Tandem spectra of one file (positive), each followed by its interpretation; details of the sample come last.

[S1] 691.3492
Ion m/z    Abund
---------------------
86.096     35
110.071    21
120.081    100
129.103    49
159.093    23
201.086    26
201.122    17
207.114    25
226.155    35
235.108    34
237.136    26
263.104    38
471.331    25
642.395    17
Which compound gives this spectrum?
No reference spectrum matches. Formula: undetermined. Fragments with one fitting formula: 86.096 C5H12N+. Often a marker: 86.096 (leucine or isoleucine immonium); isomers are possible. Retention time: 277 s.

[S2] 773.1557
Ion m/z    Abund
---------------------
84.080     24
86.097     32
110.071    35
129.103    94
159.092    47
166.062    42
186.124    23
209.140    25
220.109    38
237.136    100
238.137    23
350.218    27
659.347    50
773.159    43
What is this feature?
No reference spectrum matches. Formula: undetermined. Fragments with one fitting formula: 86.097 C5H12N+, 84.080 C5H10N+. Often a marker: 86.097 (leucine or isoleucine immonium), 84.080 (lysine or pipecolate immonium); isomers are possible. Retention time: 278 s.

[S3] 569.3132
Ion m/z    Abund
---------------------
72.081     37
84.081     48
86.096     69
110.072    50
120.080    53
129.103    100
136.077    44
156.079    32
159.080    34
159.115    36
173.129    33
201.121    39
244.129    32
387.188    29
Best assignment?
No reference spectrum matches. Formula: undetermined. Fragments with one fitting formula: 86.096 C5H12N+, 84.081 C5H10N+, 72.081 C4H10N+. Often a marker: 86.096 (leucine or isoleucine immonium), 84.081 (lysine or pipecolate immonium); isomers are possible. Retention time: 278 s.

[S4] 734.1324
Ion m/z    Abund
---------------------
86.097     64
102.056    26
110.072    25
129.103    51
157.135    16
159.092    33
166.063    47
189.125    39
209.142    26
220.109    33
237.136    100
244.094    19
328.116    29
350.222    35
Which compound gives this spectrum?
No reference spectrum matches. Formula: undetermined. Fragments with one fitting formula: 157.135 C8H17N2O+, 102.056 C4H8NO2+, 86.097 C5H12N+. Often a marker: 86.097 (leucine or isoleucine immonium); isomers are possible. Retention time: 279 s.

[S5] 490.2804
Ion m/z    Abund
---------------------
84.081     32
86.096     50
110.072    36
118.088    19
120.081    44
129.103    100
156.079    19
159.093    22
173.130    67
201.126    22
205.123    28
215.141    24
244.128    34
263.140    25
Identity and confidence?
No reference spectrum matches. Formula: undetermined. Fragments with one fitting formula: 86.096 C5H12N+, 84.081 C5H10N+. Often a marker: 86.096 (leucine or isoleucine immonium), 84.081 (lysine or pipecolate immonium); isomers are possible. Retention time: 280 s.

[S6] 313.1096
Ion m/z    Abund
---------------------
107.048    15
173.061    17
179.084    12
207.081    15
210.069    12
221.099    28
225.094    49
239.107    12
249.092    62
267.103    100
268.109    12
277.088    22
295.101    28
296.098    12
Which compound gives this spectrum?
C18H17O5+; most likely C18H16O5 as [M+H]+. No structure assigned. Retention time: 280 s.
Annotated peaks: 107.048 C7H7O+; 173.061 C11H9O2+; 179.084 C14H11+; 207.081 C15H11O+; 239.107 C16H15O2+ (loss of C2H2O3); 249.092 C17H13O2+ (loss of CH2O2 + H2O); 267.103 C17H15O3+ (loss of CH2O2); 277.088 C18H13O3+ (loss of 2 H2O)

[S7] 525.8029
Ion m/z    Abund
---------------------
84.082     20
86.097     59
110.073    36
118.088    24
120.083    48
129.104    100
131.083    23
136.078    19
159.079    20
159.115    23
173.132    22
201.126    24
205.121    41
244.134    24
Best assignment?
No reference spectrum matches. Formula: undetermined. Fragments with one fitting formula: 129.104 C6H13N2O+, 118.088 C5H12NO2+, 86.097 C5H12N+, 84.082 C5H10N+. Often a marker: 86.097 (leucine or isoleucine immonium), 84.082 (lysine or pipecolate immonium); isomers are possible. Retention time: 282 s.

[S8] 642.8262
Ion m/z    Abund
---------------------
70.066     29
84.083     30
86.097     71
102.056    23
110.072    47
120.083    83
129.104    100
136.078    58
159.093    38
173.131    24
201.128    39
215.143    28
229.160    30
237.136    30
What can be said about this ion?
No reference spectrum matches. Formula: undetermined. Fragments with one fitting formula: 102.056 C4H8NO2+, 86.097 C5H12N+, 70.066 C4H8N+. Often a marker: 86.097 (leucine or isoleucine immonium), 70.066 (proline immonium); isomers are possible. Retention time: 283 s.

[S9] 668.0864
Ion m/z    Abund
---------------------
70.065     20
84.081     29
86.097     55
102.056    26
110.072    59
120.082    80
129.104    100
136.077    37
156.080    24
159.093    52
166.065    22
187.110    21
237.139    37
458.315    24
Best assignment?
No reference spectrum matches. Formula: undetermined. Fragments with one fitting formula: 102.056 C4H8NO2+, 86.097 C5H12N+, 84.081 C5H10N+, 70.065 C4H8N+. Often a marker: 86.097 (leucine or isoleucine immonium), 84.081 (lysine or pipecolate immonium), 70.065 (proline immonium); isomers are possible. Retention time: 284 s.

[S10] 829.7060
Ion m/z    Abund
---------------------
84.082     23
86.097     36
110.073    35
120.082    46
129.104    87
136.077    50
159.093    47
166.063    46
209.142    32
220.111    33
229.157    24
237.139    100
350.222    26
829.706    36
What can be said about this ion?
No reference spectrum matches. Formula: undetermined. Fragments with one fitting formula: 86.097 C5H12N+, 84.082 C5H10N+. Often a marker: 86.097 (leucine or isoleucine immonium), 84.082 (lysine or pipecolate immonium); isomers are possible. Retention time: 284 s.

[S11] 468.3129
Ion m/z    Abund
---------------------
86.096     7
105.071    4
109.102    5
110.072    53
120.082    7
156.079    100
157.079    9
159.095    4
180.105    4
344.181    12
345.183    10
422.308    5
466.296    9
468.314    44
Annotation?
Ion formula probably C27H43NNaO4+. This ion alone may not settle the call. Retention time: 285 s.
Annotated peaks: 86.096 C5H12N+; 105.071 C8H9+; 109.102 C8H13+; 120.082 C8H10N+; 344.181 C18H27NNaO4+

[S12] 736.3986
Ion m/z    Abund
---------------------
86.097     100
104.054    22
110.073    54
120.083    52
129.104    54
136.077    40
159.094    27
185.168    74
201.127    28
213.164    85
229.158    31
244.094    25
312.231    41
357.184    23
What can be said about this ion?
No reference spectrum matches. Formula: undetermined. Fragments with one fitting formula: 86.097 C5H12N+. Often a marker: 86.097 (leucine or isoleucine immonium); isomers are possible. Retention time: 287 s.

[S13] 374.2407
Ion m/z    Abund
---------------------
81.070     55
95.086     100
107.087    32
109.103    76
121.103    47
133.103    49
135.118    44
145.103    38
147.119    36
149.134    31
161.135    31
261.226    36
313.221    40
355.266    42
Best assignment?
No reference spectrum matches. Formula: undetermined. Fragments with one fitting formula: 135.118 C10H15+, 121.103 C9H13+, 109.103 C8H13+, 95.086 C7H11+, 81.070 C6H9+. Retention time: 289 s.

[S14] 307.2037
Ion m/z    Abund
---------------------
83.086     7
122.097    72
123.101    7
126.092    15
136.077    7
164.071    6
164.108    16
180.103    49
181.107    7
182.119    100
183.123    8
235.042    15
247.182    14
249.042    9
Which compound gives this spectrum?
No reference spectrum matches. Formula: undetermined. Losses from the precursor: C2H4O2 to 247.182. Fragments with one fitting formula: 122.097 C8H12N+, 83.086 C6H11+. Retention time: 297 s.

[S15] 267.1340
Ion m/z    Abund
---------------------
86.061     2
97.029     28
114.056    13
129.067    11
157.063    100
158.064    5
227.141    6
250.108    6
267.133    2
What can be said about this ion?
[M+Na]+ of C11H20N2O4; best candidate, uncertain: 2-(carbamoylcarbamoyl)-2-ethyl-3-methylhexanoic acid, CCCC(C)C(CC)(C(=O)O)C(=O)NC(N)=O. This ion alone may not settle the call. Retention time: 299 s.
Annotated peaks: 97.029 C5H5O2+; 114.056 C5H8NO2+; 227.141 C11H19N2O3+ (loss of HNaO); 267.133 C11H20N2NaO4+ precursor

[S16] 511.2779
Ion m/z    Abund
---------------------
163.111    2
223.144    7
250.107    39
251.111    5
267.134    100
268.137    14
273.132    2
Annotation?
Ion formula probably C22H40N4NaO8+. Retention time: 302 s.

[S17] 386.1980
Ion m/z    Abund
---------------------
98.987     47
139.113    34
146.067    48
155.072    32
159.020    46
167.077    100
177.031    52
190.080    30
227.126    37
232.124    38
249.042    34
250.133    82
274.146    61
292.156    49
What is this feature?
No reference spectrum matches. Formula: undetermined. Retention time: 303 s.

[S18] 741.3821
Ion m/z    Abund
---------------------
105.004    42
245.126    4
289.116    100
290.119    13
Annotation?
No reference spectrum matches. Formula: undetermined. Retention time: 308 s.

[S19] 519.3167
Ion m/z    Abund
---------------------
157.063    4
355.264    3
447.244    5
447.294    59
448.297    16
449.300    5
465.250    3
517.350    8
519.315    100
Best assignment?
C24H48NaO10+; most likely C24H48O10 as [M+Na]+. No structure assigned. Retention time: 332 s.
Chance of each structure for C24H48O10 [M+Na]+: CC(O)COC(C)COC(C)COC(C)COC(C)COC(C)COC(C)COCCC(=O)O: 0.22; CC(O)COC(C)COC(C)COC(C)COC(C)COC(C)COC(C)COC(C)C(=O)O (in silico): 0.04; CCCCCCCOCCOCCOCCOCCOCCOCCOCCOCCC(=O)O: 0.03; CC(CO)OCC(C)OCC(C)OCC(C)OCC(C)OCC(C)OCC(C)OCCC(=O)O (in silico): 0.03; other: 0.68

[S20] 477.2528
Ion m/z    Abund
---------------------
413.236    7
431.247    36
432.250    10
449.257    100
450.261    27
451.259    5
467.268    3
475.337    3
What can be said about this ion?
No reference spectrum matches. Tentative formulas, best first: C26H37O8+ (63% of fragment height). Losses from the precursor: CO to 449.257, CH2O2 to 431.247. Retention time: 360 s.

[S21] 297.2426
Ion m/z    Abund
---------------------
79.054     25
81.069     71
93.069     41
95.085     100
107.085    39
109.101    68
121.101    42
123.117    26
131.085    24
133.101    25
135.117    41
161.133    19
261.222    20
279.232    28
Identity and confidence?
Tentatively the lipid FA 18:2;O (C18H32O3, [M+H]+). Retention time: 371 s.
Annotated peaks: 79.054 C6H7+; 81.069 C6H9+; 93.069 C7H9+; 95.085 C7H11+; 107.085 C8H11+; 109.101 C8H13+; 121.101 C9H13+; 123.117 C9H15+; 131.085 C10H11+; 133.101 C10H13+; 135.117 C10H15+; 161.133 C12H17+; 261.222 C18H29O+ (loss of 2 H2O); 279.232 C18H31O2+ (loss of H2O)

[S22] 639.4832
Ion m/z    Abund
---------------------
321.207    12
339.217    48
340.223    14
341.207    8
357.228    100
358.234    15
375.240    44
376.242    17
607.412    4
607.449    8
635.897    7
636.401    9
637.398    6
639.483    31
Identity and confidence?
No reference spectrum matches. Tentative formulas, best first: C37H67O8+ (81% of fragment height). Retention time: 467 s.

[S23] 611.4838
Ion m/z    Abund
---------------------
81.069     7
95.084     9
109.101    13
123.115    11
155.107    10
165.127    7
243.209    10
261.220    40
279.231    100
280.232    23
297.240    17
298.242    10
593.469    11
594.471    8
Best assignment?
Ion formula probably C36H67O7+. This ion alone may not settle the call. Retention time: 494 s.
Annotated peaks: 81.069 C6H9+; 95.084 C7H11+; 109.101 C8H13+; 123.115 C9H15+; 155.107 C9H15O2+; 165.127 C11H17O+; 243.209 C18H27+; 261.220 C18H29O+; 279.231 C18H31O2+; 297.240 C18H33O3+

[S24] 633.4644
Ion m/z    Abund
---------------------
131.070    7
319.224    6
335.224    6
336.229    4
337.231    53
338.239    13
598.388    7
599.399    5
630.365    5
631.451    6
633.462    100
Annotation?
Ion formula probably C36H66NaO7+. This scan alone may not settle the call. Retention time: 502 s.
Annotated peaks: 131.070 C6H11O3+; 335.224 C20H31O4+; 337.231 C18H34NaO4+; 633.462 C36H66NaO7+ precursor

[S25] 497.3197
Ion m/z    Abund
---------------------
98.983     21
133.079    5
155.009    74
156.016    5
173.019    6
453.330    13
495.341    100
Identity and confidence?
Ion formula probably C24H50O8P+. This scan alone may not settle the call. Retention time: 512 s.
Annotated peaks: 98.983 H4O4P+; 155.009 C3H8O5P+; 173.019 C3H10O6P+; 453.330 C23H50O6P+ (loss of CO2)

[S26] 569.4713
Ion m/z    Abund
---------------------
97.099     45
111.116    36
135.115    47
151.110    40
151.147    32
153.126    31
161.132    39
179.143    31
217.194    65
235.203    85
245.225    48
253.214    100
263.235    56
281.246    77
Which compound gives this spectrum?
Ion formula probably C34H65O6+. This ion alone may not settle the call. Retention time: 521 s.
Annotated peaks: 111.116 C8H15+; 135.115 C10H15+; 151.110 C10H15O+; 151.147 C11H19+; 153.126 C10H17O+; 161.132 C12H17+; 179.143 C12H19O+; 217.194 C16H25+; 235.203 C16H27O+; 245.225 C18H29+; 253.214 C16H29O2+; 263.235 C18H31O+; 281.246 C18H33O2+

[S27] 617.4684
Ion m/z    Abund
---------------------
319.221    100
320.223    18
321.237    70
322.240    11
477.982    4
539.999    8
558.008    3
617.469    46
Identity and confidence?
C36H66NaO6+; most likely C36H66O6 as [M+Na]+. No structure assigned. Retention time: 543 s.
Annotated peaks: 319.221 C18H32NaO3+; 321.237 C18H34NaO3+; 617.469 C36H66NaO6+ precursor

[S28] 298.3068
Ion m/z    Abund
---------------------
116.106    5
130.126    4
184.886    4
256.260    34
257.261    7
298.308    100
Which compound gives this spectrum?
C19H40NO+; most likely C19H39NO as [M+H]+. No structure assigned. Retention time: 551 s.
Annotated peaks: 116.106 C6H14NO+; 256.260 C16H34NO+ (loss of C3H6); 298.308 C19H40NO+ precursor

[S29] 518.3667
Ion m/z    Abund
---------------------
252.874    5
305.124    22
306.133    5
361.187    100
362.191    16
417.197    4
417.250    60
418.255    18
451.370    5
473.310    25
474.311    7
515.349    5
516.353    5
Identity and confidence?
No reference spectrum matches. Tentative formulas, best first: C27H52NO8+ (92% of fragment height). Losses from the precursor: C2H7N to 473.310. Retention time: 581 s.

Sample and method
Source: Rattus norvegicus
Mass spectrometer: impact
Sample: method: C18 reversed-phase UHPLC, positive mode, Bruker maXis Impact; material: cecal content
